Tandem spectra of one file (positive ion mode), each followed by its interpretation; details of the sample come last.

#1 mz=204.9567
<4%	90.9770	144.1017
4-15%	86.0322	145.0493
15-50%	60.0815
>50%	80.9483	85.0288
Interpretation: Likely inorganic or metal-containing ion. This scan alone may not settle the call. Estimated probability 0.78. Retention time: 0.2 min.

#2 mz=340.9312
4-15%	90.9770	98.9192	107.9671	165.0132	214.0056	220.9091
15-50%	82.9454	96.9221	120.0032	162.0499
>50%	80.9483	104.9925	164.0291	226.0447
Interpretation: Likely inorganic or metal-containing ion. This scan alone may not settle the call. Estimated probability 0.78. Retention time: 0.2 min.

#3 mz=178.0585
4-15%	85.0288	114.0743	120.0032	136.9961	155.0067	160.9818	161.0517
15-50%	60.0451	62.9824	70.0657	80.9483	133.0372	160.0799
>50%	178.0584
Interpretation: Ion formula probably C6H9N3NaO2+. Retention time: 0.3 min.

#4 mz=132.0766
<4%	70.0657	87.0557	114.0663
4-15%	86.0969	91.0587
>50%	90.0553 [C3H8NO2+]	132.0766 [C4H10N3O2+ (precursor)]
Interpretation: Likely Creatine, CN(CC(=O)O)C(=N)N (C4H9N3O2, [M+H]+). Class: Carboxylic acids and derivatives. Estimated probability 0.89. Retention time: 0.3 min.
Chance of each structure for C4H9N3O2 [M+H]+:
  89% Creatine, CN(CC(=O)O)C(=N)N
  11% something else

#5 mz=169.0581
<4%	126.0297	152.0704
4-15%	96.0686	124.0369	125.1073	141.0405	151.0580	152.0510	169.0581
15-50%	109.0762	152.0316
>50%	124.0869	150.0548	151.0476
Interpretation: Likely Glutamine, NC(=O)CCC(N)C(=O)O (C5H10N2O3, [M+Na]+). Retention time: 0.3 min.

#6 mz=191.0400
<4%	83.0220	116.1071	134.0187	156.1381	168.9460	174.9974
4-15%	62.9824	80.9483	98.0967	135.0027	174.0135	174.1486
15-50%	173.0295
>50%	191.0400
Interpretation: Precursor loses NH3 to 174.0135, H2O to 173.0295. Retention time: 0.3 min.

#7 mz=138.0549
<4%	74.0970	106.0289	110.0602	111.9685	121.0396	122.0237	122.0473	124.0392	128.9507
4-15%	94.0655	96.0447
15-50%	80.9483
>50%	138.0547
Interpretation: Ion formula probably C7H8NO2+. Retention time: 0.3 min.

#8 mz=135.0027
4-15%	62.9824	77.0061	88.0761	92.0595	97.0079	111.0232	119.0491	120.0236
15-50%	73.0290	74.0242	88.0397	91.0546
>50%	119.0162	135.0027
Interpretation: Unassigned. Retention time: 0.3 min.

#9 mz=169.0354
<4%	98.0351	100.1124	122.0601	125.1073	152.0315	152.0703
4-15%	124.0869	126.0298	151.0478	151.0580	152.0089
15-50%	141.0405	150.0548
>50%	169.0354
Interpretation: Tentatively Uric acid, O=c1[nH]c(=O)c2[nH]c(O)nc2[nH]1 (C5H4N4O3, [M+H]+). Retention time: 0.3 min.

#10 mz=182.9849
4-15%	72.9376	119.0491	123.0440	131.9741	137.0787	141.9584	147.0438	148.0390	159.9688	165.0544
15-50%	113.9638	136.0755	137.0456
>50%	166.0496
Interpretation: Likely iron adduct ion: FeC5H7N2O2+. Estimated probability 0.77. Retention time: 0.3 min.

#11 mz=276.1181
4-15%	72.0814 [C4H10N+]	148.0601 [C5H10NO4+]	258.1331
15-50%	84.0449 [C4H6NO+]	85.0288 [C4H5O2+]	86.0969 [C5H12N+]	114.0550 [C5H8NO2+]	125.0709 [C6H9N2O+]	163.0613	230.1382	244.0748
>50%	130.0498 [C5H8NO3+]	147.0763 [C5H11N2O3+]	200.0849
Interpretation: Ion formula probably C10H18N3O6+. Estimated probability 0.82. Retention time: 0.3 min.

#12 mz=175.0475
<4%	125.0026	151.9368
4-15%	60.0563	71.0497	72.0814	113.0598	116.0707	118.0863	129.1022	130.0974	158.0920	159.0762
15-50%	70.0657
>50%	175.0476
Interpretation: Ion formula probably C7H8N2NaO2+. This ion alone may not settle the call. Retention time: 0.4 min.

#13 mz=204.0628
4-15%	60.0815	84.0449 [C4H6NO+]	87.1001	138.0548 [C7H8NO2+]	144.0653 [C6H10NO3+]	188.0317 [C8H7NNaO3+]
15-50%	86.0968	128.9506	145.0494 [C7H8NNaO+•]	158.1174	204.0635 [C9H11NNaO3+ (precursor)]
>50%	85.0288 [C4H5O2+]	132.0419 [C6H7NNaO+]	162.0523 [C7H9NNaO2+]
Interpretation: Ion formula probably C9H11NNaO3+. This ion alone may not settle the call. Estimated probability 0.74. Retention time: 0.4 min.

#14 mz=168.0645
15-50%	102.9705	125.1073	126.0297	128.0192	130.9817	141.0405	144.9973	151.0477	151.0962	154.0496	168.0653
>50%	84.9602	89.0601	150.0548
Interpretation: Ion formula probably C8H10NO3+. Some main peaks are unassigned, so the spectrum may be mixed. Retention time: 0.4 min.

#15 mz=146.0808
<4%	104.0708	146.0811 [C6H12NO3+ (precursor)]
4-15%	84.0812 [C5H10N+]	87.0445 [C4H7O2+ from *CCCC(=O)O]	87.0638	100.1124	101.0712	102.0552 [C4H8NO2+]	130.0862
>50%	84.0448 [C4H6NO+]	86.0605 [C4H8NO+ from *CCNC(C)=O]	130.0498 [C5H8NO3+]
Interpretation: Likely 4-acetamidobutanoate, CC(=O)NCCCC(=O)O (C6H11NO3, [M+H]+). Estimated probability 0.83. Retention time: 0.4 min.
Chance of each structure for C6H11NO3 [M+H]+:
  83% 4-acetamidobutanoate, CC(=O)NCCCC(=O)O
  17% something else

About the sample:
Organism or sample type: Homo sapiens
Instrument: Q Exactive
Run details: material: blood plasma
Data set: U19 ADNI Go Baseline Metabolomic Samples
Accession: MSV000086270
